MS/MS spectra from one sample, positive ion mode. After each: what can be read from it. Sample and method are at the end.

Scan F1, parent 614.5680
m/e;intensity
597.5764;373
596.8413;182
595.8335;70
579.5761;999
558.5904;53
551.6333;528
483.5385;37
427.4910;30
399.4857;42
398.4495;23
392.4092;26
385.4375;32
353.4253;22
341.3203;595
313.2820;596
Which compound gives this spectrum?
Ion formula probably C37H76NO5+. This scan alone may not settle the call. Some main peaks are unassigned, so the spectrum may be mixed. RT = 64.2 min

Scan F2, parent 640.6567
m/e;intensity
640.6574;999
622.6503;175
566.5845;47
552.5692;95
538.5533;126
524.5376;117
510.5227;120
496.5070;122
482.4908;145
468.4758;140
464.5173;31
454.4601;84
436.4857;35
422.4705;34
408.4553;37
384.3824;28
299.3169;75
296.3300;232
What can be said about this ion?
Ion formula probably C41H86NO3+. Another ion of the same compound would help confirm this. Estimated probability 0.54. RT = 63.4 min.
Annotated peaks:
- 296.3300 C20H42N+
- 384.3824 C24H50NO2+
- 408.4553 C28H58N+
- 422.4705 C29H60N+
- 436.4857 C30H62N+
- 454.4601 C29H60NO2+
- 464.5173 C32H66N+
- 468.4758 C30H62NO2+
- 482.4908 C31H64NO2+
- 496.5070 C32H66NO2+
- 510.5227 C33H68NO2+
- 524.5376 C34H70NO2+
- 538.5533 C35H72NO2+
- 552.5692 C36H74NO2+
- 566.5845 C37H76NO2+
- 622.6503 C41H84NO2+
- 640.6574 precursor

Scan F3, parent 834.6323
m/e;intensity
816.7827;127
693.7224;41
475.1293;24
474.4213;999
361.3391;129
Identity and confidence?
The ion is C49H89NO7P+. Class: Glycerophospholipids. This scan alone may not settle the call. Estimated probability 0.91. RT = 64.0 min

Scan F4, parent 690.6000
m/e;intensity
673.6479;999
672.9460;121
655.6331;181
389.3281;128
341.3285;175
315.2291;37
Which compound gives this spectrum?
Reads as inorganic or metal-containing ion. Estimated probability 0.80. RT = 64.2 min

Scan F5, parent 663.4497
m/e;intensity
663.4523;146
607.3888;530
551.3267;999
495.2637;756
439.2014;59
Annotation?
Likely Tris(2,4-di-tert-butylphenyl)phosphate, CC(C)(C)c1ccc(OP(=O)(Oc2ccc(C(C)(C)C)cc2C(C)(C)C)Oc2ccc(C(C)(C)C)cc2C(C)(C)C)c(C(C)(C)C)c1 or a close isomer (C42H63O4P, [M+H]+). Class: Organic phosphoric acids and derivatives. Estimated probability 0.75. RT = 63.5 min.
Annotated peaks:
- 439.2014 C26H32O4P+
- 495.2637 C30H40O4P+
- 551.3267 C34H48O4P+
- 607.3888 C38H56O4P+
- 663.4523 precursor
Chance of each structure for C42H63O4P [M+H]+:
- Tris(2,4-di-tert-butylphenyl)phosphate, CC(C)(C)c1ccc(OP(=O)(Oc2ccc(C(C)(C)C)cc2C(C)(C)C)Oc2ccc(C(C)(C)C)cc2C(C)(C)C)c(C(C)(C)C)c1: 40%
- tris(3,5-ditert-butylphenyl) phosphate, CC(C)(C)c1cc(OP(=O)(Oc2cc(C(C)(C)C)cc(C(C)(C)C)c2)Oc2cc(C(C)(C)C)cc(C(C)(C)C)c2)cc(C(C)(C)C)c1: 4%
- other: 56%

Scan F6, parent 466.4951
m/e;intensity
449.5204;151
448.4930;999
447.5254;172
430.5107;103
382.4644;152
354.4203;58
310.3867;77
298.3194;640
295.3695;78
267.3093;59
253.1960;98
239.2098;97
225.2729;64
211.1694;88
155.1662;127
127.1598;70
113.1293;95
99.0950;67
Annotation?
Ion formula probably C31H64NO+. This scan alone may not settle the call. RT = 63.6 min

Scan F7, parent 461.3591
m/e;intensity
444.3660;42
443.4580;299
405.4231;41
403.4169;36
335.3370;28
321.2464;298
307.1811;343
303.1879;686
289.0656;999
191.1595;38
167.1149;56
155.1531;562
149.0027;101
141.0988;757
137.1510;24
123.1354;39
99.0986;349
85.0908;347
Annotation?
The ion is C29H49O4+. This scan alone may not settle the call. Some main peaks are unassigned, so the spectrum may be mixed. RT = 63.7 min

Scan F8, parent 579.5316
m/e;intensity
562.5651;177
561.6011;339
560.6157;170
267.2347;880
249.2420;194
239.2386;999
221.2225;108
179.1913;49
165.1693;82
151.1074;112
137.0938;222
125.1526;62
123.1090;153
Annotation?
The ion is C37H71O4+. This scan alone may not settle the call. RT = 64.2 min

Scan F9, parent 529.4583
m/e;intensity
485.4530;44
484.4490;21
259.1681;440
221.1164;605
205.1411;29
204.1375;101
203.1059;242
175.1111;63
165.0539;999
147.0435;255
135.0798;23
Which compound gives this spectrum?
Tentatively CCCCCCCCCCCCCCCCCCOC(=O)C=Cc1cc(C(C)(C)C)c(O)c(C(C)(C)C)c1 or a related isomer (C35H60O3, [M+H]+). Class: Fatty Acyls. Estimated probability 0.70. RT = 64.1 min.
Annotated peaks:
- 147.0435 C9H7O2+
- 165.0539 C9H9O3+
- 175.1111 C12H15O+
- 203.1059 C13H15O2+
- 221.1164 C13H17O3+
- 259.1681 C17H23O2+
Chance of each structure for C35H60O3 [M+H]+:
- CCCCCCCCCCCCCCCCCCOC(=O)C=Cc1cc(C(C)(C)C)c(O)c(C(C)(C)C)c1: 70%
- other: 30%

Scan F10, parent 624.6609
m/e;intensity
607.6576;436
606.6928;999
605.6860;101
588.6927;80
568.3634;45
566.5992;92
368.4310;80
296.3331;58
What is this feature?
The ion is C41H86NO2+. This scan alone may not settle the call. RT = 63.5 min

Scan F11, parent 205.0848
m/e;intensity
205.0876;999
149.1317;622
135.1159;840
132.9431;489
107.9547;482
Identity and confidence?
Ion formula probably C12H13O3+. This scan alone may not settle the call. RT = 64.2 min

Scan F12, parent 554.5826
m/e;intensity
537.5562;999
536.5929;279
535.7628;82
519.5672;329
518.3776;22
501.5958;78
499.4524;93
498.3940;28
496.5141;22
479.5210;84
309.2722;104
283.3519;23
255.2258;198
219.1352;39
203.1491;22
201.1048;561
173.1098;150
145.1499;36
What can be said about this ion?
Ion formula probably C36H76NO2+. RT = 63.6 min

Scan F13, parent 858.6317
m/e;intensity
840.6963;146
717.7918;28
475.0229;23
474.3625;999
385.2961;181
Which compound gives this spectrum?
The ion is C51H89NO7P+. Class: Glycerophospholipids. This scan alone may not settle the call. Estimated probability 0.96. RT = 63.6 min.
Annotated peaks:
- 385.2961 C25H39NO2+•

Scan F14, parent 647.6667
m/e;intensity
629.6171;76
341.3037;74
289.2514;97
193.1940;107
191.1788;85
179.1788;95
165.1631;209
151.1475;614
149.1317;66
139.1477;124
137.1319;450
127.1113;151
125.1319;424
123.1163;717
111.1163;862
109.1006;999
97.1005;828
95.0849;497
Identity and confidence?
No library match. Tentative formulas, best first: C44H87O2+ 0.82. Top candidate: [M+H]+ of C44H86O2. Under C44H87O2+: peaks explained: 193.1940 C14H25+, 191.1788 C14H23+, 179.1788 C13H23+, 165.1631 C12H21+, 151.1475 C11H19+, 149.1317 C11H17+, 139.1477 C10H19+, 137.1319 C10H17+, 127.1113 C8H15O+, 125.1319 C9H17+, 123.1163 C9H15+, 111.1163 C8H15+, 109.1006 C8H13+, 97.1005 C7H13+, 95.0849 C7H11+. RT = 64.1 min

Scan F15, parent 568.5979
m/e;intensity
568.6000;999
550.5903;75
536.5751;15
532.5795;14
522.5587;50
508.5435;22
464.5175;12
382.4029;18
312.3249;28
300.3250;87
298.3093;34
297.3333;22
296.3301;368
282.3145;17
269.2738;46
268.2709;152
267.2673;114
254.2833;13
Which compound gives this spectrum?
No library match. No formula scored well. Precursor loses H2O to 550.5903, C2H6O to 522.5587. RT = 64.1 min

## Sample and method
Sample origin: Homo sapiens
Mass spectrometer: LTQ Orbitrap Velos
Run details: material: primary human microvascular endothelial cells; extract: MPLEx chloroform phase (lipids); method: lipidomics, positive mode, HSS T3 column, LTQ Orbitrap Velos; treatment: icMERS-CoV infection; time: 36 h
Study: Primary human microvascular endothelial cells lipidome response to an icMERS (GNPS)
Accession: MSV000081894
